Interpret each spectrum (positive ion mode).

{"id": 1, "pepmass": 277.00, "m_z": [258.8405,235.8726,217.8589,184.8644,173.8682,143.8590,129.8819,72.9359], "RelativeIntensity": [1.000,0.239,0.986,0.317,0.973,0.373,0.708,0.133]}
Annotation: Likely inorganic or metal-containing ion. Confidence 0.80. Retention 0.8 min.

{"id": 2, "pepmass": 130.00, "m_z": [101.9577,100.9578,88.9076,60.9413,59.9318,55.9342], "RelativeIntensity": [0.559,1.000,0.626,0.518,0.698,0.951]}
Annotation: Likely inorganic or metal-containing ion. Confidence 0.80. Retention 0.8 min.

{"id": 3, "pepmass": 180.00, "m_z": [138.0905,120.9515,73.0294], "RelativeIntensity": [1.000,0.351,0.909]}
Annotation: Likely inorganic or metal-containing ion. A better scan would help confirm this. Confidence 0.78. Retention 0.8 min.

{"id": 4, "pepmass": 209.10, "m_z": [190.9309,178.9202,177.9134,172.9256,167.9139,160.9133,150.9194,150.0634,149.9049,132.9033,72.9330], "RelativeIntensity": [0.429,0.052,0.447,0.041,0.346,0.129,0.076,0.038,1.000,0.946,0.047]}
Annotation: Likely inorganic or metal-containing ion. Confidence 0.80. Retention 0.8 min.

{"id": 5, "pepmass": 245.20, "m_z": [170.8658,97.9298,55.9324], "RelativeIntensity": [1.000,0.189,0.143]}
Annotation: Likely inorganic or metal-containing ion. A better scan would help confirm this. Confidence 0.78. Retention 0.8 min.

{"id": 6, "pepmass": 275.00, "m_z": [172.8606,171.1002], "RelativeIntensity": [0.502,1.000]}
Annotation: Likely inorganic or metal-containing ion. A better scan would help confirm this. Confidence 0.78. Retention 0.8 min.

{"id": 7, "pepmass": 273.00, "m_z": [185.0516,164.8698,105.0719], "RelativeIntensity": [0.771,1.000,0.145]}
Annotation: Likely inorganic or metal-containing ion. A better scan would help confirm this. Confidence 0.78. Retention 0.8 min.

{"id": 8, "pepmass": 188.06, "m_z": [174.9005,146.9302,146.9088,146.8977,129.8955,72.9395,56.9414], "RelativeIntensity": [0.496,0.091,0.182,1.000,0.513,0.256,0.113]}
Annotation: Likely inorganic or metal-containing ion. Confidence 0.80. Retention 0.8 min.

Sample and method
Source: Mus musculus
Acquired on: ABI Sciex 5600 TripleTOF
Material: serum
Treatment: none (chow diet)
Genotype: Ahr heterozygous (Ahr+/-)
Sample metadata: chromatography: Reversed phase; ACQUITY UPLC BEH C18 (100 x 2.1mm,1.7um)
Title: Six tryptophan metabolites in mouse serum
